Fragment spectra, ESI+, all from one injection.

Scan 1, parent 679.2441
• 102.061 — 5
• 127.075 — 5 "C7H11O2+"
• 133.065 — 5 "C9H9O+"
• 173.093 — 6
• 189.121 — 5
• 202.074 — 5 "C6H12N5OS+"
• 247.131 — 7
• 254.149 — 5
• 335.176 — 5
• 337.103 — 37
• 338.109 — 8
• 341.199 — 5
• 353.186 — 5
• 357.206 — 7
• 365.135 — 100
• 365.195 — 5
• 366.139 — 14
• 370.203 — 5
• 370.230 — 5
• 381.232 — 5
• 387.218 — 5
• 452.225 — 5
• 464.145 — 5
• 515.652 — 5
• 585.359 — 7
• 585.999 — 5
• 634.381 — 5
• 666.082 — 5
Assignment: Ion formula probably C35H35N8O5S+. RT 220 s.
Ranked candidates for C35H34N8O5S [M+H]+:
  [C-]#[N+]C(=Cc1cc2c(s1)-c1ccc(N(C)CCOC(=O)NCc3ccc(COc4nc(N)nc5nc[nH]c45)cc3)cc1C2(C)C)C(=O)OC (20%)
  COC(=O)C(C#N)=Cc1cc2c(s1)-c1ccc(N(C)CCOC(=O)NCc3ccc(COc4nc(N)nc5nc[nH]c45)cc3)cc1C2(C)C (10%)
  something else (70%)

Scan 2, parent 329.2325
• 105.031 — 36
• 111.075 — 10
• 139.074 — 9 "C8H11O2+"
• 149.059 — 100 "C9H9O2+"
• 150.099 — 9
• 151.104 — 8
• 157.159 — 10 "C10H21O+"
• 177.089 — 9 "C11H13O2+"
• 189.130 — 9
• 195.062 — 9
• 196.052 — 9
• 209.148 — 10
• 211.170 — 31 "C13H23O2+"
• 212.171 — 14
• 215.146 — 10
• 218.081 — 9
• 251.122 — 9
• 251.163 — 9 "C15H23O3+ (C3H10O2 lost)"
• 265.075 — 9
• 279.192 — 11 "C17H27O3+ (CH6O2 lost)"
• 291.196 — 9
• 295.230 — 10
• 311.215 — 13
• 312.213 — 9
• 313.154 — 10
• 313.285 — 10
• 327.075 — 15
• 327.181 — 9
Assignment: Ion formula probably C18H33O5+. This scan alone may not settle the call. RT 220 s.

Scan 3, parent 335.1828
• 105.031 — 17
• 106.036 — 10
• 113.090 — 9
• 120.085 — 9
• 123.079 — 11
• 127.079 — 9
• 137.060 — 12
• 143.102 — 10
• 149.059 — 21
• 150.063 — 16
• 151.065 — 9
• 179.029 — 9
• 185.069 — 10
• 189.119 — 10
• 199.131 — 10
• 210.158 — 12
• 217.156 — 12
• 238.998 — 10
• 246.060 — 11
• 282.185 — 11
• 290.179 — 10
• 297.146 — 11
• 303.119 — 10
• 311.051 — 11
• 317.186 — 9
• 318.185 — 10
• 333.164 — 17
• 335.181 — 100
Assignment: Ion formula probably C17H28NaO5+. This ion alone may not settle the call. RT 226 s.

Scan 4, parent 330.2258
• 105.031 — 33
• 107.085 — 7 "C8H11+"
• 111.077 — 7
• 125.066 — 6
• 139.057 — 8
• 140.062 — 7
• 145.064 — 8 "C10H9O+"
• 149.059 — 100 "C9H9O2+"
• 150.058 — 7
• 159.114 — 7
• 167.045 — 6
• 169.120 — 8 "C10H17O2+"
• 184.129 — 7
• 188.106 — 6
• 205.061 — 7
• 209.113 — 15
• 210.122 — 8
• 218.158 — 9
• 223.077 — 7
• 234.119 — 7
• 248.176 — 8
• 252.163 — 7
• 294.206 — 7 "C17H28NO3+ (2 H2O lost)"
• 295.192 — 16 "C17H27O4+ (H2O + NH3 lost)"
• 299.086 — 17
• 312.222 — 11
• 314.194 — 7 "C16H28NO5+ (CH4 lost)"
• 317.147 — 9
Assignment: Ion formula probably C17H32NO5+. This scan alone may not settle the call. RT 226 s.

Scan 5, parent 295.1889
• 93.066 — 8
• 97.100 — 9 "C7H13+"
• 99.083 — 9
• 121.100 — 9 "C9H13+"
• 123.079 — 8 "C8H11O+"
• 127.112 — 16 "C8H15O+"
• 128.971 — 8
• 133.099 — 8 "C10H13+"
• 149.131 — 10 "C11H17+"
• 151.112 — 9 "C10H15O+"
• 160.993 — 9
• 163.079 — 9
• 181.088 — 8
• 197.114 — 18 "C11H17O3+ (C6H10O lost)"
• 198.089 — 11
• 203.107 — 16
• 209.117 — 100 "C12H17O3+ (C5H10O lost)"
• 213.171 — 9
• 234.051 — 8
• 251.075 — 8
• 257.244 — 16
• 259.177 — 9
• 263.095 — 9
• 272.117 — 9
• 277.175 — 26 "C17H25O3+ (H2O lost)"
• 278.125 — 9
• 293.170 — 25
• 295.187 — 20 "C17H27O4+ precursor"
Assignment: Ion formula probably C17H27O4+. This scan alone may not settle the call. RT 228 s.

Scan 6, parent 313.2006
• 102.089 — 7
• 105.032 — 42 "C7H5O+"
• 105.065 — 8
• 125.094 — 7 "C8H13O+"
• 127.073 — 8
• 127.109 — 12 "C8H15O+"
• 133.102 — 8 "C10H13+"
• 134.108 — 7
• 147.121 — 9
• 149.022 — 7 "C8H5O3+"
• 149.058 — 100 "C9H9O2+"
• 150.059 — 9
• 155.103 — 8
• 165.088 — 8
• 165.131 — 9
• 166.060 — 8
• 177.087 — 16
• 183.135 — 14 "C11H19O2+"
• 193.156 — 19 "C13H21O+"
• 209.114 — 30 "C12H17O3+"
• 212.175 — 7
• 233.191 — 7 "C16H25O+ (CH4O4 lost)"
• 257.187 — 7
• 259.057 — 9
• 276.204 — 11
• 278.225 — 8
• 295.217 — 8
• 296.194 — 13
Assignment: Tentatively Arteether, CCOC1OC2OC3(C)CCC4C(C)CCC(C1C)C24OO3 (C17H28O5, [M+H]+). This scan alone may not settle the call. RT 229 s.
Ranked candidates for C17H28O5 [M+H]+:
  Arteether, CCOC1OC2OC3(C)CCC4C(C)CCC(C1C)C24OO3 (51%)
  something else (49%)

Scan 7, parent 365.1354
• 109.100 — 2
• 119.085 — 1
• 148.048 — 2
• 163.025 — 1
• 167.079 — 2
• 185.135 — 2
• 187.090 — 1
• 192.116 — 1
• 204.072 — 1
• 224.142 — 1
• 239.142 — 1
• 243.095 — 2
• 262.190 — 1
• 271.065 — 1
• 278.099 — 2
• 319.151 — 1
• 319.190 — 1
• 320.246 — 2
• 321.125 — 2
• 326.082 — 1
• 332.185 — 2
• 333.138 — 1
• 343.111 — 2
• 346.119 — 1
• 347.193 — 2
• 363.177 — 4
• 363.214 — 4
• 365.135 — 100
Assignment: Ion formula C20H22NaO5+; adduct and structure open. This ion alone may not settle the call. RT 229 s.

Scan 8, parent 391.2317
• 105.070 — 10 "C8H9+"
• 157.085 — 10 "C8H13O3+"
• 165.021 — 7
• 175.098 — 13
• 182.106 — 8
• 192.083 — 8
• 197.120 — 7
• 205.121 — 8 "C13H17O2+"
• 213.107 — 22
• 214.116 — 8
• 217.143 — 19 "C11H21O4+"
• 218.144 — 13
• 224.097 — 8
• 231.122 — 47 "C11H19O5+"
• 233.115 — 7
• 242.230 — 8
• 246.146 — 7
• 251.044 — 18
• 267.086 — 11
• 313.211 — 8
• 354.027 — 7
• 355.207 — 34 "C19H31O6+ (2 H2O lost)"
• 356.217 — 11
• 373.221 — 100 "C19H33O7+ (H2O lost)"
• 374.222 — 46
• 375.223 — 8
• 389.192 — 20
• 389.236 — 9
Assignment: Ion formula probably C19H35O8+. RT 232 s.

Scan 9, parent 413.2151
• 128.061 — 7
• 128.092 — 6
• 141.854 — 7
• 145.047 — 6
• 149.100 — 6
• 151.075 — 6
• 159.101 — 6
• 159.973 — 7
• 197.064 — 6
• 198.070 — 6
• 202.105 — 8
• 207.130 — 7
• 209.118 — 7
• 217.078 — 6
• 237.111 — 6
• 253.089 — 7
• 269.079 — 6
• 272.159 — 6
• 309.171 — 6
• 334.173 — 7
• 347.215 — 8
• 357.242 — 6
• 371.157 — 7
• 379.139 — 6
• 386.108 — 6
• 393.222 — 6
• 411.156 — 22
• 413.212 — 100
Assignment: Ion formula C19H34NaO8+; adduct and structure open. This ion alone may not settle the call. RT 232 s.

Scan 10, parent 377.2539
• 123.044 — 18 "C7H7O2+"
• 123.117 — 10 "C9H15+"
• 125.096 — 20 "C8H13O+"
• 126.100 — 11
• 131.000 — 10
• 145.100 — 9 "C11H13+"
• 146.076 — 9
• 161.099 — 9
• 163.112 — 11 "C11H15O+"
• 165.088 — 11
• 179.101 — 13
• 195.118 — 16 "C15H15+"
• 197.089 — 10
• 199.132 — 11 "C11H19O3+"
• 201.106 — 9
• 202.114 — 9
• 208.099 — 10
• 217.141 — 59 "C11H21O4+"
• 221.039 — 9
• 234.081 — 9
• 317.122 — 9
• 333.146 — 9
• 335.978 — 9
• 337.105 — 16
• 341.194 — 17
• 341.225 — 13
• 359.239 — 100 "C19H35O6+ (H2O lost)"
• 360.239 — 40
Assignment: Ion formula probably C19H37O7+. RT 236 s.

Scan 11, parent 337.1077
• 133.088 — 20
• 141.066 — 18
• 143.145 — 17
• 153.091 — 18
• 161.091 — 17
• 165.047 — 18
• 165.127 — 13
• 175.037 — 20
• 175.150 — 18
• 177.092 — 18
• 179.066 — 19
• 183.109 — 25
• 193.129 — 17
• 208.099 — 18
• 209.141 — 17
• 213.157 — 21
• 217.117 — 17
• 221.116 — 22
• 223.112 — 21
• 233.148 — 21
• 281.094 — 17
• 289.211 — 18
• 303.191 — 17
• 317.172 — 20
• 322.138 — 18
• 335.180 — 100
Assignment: Ion formula probably C18H18NaO5+. This ion alone may not settle the call. RT 236 s.

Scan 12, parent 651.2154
• 105.029 — 6 "C5H6NaO+"
• 132.074 — 7
• 143.100 — 6
• 145.100 — 7
• 163.058 — 6 "C6H11O5+"
• 167.109 — 6
• 183.084 — 6 "C6H15O6+"
• 224.103 — 6
• 231.100 — 6
• 296.064 — 7
• 306.176 — 6
• 333.211 — 6
• 334.184 — 6
• 337.102 — 100
• 338.059 — 7
• 338.103 — 19
• 339.110 — 8
• 359.706 — 6
• 365.130 — 6
• 367.862 — 8
• 377.222 — 8
• 389.220 — 6
• 435.240 — 7
• 474.941 — 7
• 488.274 — 7
• 502.041 — 8
• 555.500 — 6
• 626.417 — 7
Assignment: Ion formula probably C36H36NaO10+. This scan alone may not settle the call. RT 236 s.

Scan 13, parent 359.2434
• 96.039 — 6
• 105.033 — 46 "C7H5O+"
• 106.036 — 14
• 123.042 — 5 "C7H7O2+"
• 127.113 — 5
• 129.062 — 5
• 143.102 — 5
• 163.074 — 100 "C10H11O2+"
• 164.078 — 31
• 171.075 — 6
• 185.086 — 6
• 192.105 — 6
• 202.080 — 5
• 211.089 — 5
• 214.017 — 5
• 215.147 — 5
• 258.098 — 5
• 271.176 — 6
• 279.157 — 6 "C16H23O4+ (C3H12O2 lost)"
• 288.100 — 5
• 295.083 — 5
• 305.173 — 5
• 307.144 — 5
• 307.200 — 11
• 321.211 — 5
• 325.232 — 5
• 331.124 — 5
• 357.117 — 5
Assignment: Ion formula probably C19H35O6+. This ion alone may not settle the call. RT 237 s.

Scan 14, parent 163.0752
• 105.033 — 100 "C7H5O+ (C3H6O lost)"
• 106.035 — 10
• 163.074 — 54 "C10H11O2+ precursor"
Assignment: Likely formula C10H10O2 ([M+H]+, ion C10H11O2+). This scan alone may not settle the call. RT 238 s.
Ranked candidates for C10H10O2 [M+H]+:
  Benzoylacetone, CC(=O)CC(=O)c1ccccc1 (31%)
  Allyl benzoate, C=CCOC(=O)c1ccccc1 (8%)
  something else (61%)

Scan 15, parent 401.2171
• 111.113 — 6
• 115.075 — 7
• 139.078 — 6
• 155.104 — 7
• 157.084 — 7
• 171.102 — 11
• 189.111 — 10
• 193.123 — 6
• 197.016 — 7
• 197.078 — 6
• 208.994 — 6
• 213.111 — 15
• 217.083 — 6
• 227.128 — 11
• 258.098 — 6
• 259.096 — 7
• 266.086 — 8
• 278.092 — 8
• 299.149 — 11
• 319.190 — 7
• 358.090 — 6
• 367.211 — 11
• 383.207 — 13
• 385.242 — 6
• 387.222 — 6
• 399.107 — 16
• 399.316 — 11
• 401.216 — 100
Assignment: Ion formula probably C20H33O8+. This scan alone may not settle the call. RT 244 s.

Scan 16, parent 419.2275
• 111.076 — 3
• 125.095 — 5 "C8H13O+"
• 139.116 — 3
• 151.031 — 3
• 153.091 — 4
• 171.102 — 3
• 175.097 — 11 "C8H15O4+"
• 213.110 — 50 "C11H17O4+"
• 214.116 — 7
• 215.117 — 6
• 217.143 — 4
• 219.090 — 4
• 227.126 — 54 "C12H19O4+"
• 228.130 — 9
• 231.121 — 32 "C11H19O5+"
• 232.125 — 5
• 233.124 — 3
• 236.087 — 3
• 245.136 — 24 "C12H21O5+"
• 246.141 — 5
• 258.112 — 3
• 261.107 — 4
• 383.207 — 34 "C20H31O7+ (2 H2O lost)"
• 384.209 — 8
• 401.215 — 100 "C20H33O8+ (H2O lost)"
• 402.219 — 17
• 403.220 — 5
Assignment: Ion formula probably C20H35O9+. RT 244 s.

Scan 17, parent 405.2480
• 97.101 — 6 "C7H13+"
• 125.095 — 9 "C8H13O+"
• 135.080 — 6 "C9H11O+"
• 143.107 — 6 "C8H15O2+"
• 149.131 — 6 "C11H17+"
• 170.106 — 6
• 171.100 — 30 "C9H15O3+"
• 183.063 — 7 "C9H11O4+"
• 189.110 — 38 "C9H17O4+"
• 199.129 — 6
• 209.113 — 9
• 217.142 — 78 "C11H21O4+"
• 218.142 — 11
• 227.124 — 43 "C12H19O4+"
• 228.127 — 12
• 229.134 — 6
• 235.131 — 6
• 237.111 — 6
• 245.137 — 69 "C12H21O5+"
• 246.139 — 26
• 269.135 — 9
• 289.107 — 6
• 313.200 — 9 "C17H29O5+ (C3H8O3 lost)"
• 369.226 — 54 "C20H33O6+ (2 H2O lost)"
• 370.230 — 7
• 387.236 — 100 "C20H35O7+ (H2O lost)"
• 388.239 — 13
• 389.239 — 13
Assignment: Ion formula probably C20H37O8+. RT 245 s.

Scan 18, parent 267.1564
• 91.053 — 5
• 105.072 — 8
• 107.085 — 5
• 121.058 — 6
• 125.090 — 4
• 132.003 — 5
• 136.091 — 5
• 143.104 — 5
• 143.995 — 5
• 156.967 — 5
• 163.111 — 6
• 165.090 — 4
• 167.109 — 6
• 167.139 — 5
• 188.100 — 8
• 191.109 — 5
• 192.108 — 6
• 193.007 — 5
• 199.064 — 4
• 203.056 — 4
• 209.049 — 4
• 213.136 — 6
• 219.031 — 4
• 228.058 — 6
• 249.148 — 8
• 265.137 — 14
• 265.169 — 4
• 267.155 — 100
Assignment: Ion formula probably C15H23O4+. This scan alone may not settle the call. RT 251 s.

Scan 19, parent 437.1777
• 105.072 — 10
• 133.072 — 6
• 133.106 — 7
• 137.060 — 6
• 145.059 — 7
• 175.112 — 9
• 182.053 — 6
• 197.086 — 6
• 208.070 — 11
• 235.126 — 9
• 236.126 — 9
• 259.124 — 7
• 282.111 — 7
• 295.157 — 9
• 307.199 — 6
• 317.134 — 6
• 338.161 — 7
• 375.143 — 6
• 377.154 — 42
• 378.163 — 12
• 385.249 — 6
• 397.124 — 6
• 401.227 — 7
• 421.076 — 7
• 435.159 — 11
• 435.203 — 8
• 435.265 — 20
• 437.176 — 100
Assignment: Ion formula probably C20H30NaO9+. This scan alone may not settle the call. RT 252 s.

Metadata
Organism: Homo sapiens
MS platform: maXis
Study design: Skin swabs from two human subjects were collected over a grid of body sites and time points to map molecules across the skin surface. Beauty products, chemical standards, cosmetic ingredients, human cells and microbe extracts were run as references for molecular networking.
Material: skin swab
Dataset: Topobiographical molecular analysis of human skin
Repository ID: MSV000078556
